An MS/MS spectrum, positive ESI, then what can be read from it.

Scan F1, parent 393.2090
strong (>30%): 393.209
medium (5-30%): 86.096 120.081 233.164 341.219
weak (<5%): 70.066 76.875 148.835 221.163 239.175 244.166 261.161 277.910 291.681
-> Low-mass fragments fit 120.081 C8H10N+, 86.096 C5H12N+, 70.066 C4H8N+. RT = 549 s

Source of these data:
Sample origin: Homo sapiens
Method: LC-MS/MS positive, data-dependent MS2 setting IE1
Material: breast milk
Data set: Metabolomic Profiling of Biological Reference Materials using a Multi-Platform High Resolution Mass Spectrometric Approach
Keywords: Metabolomics, Biofluid
Repository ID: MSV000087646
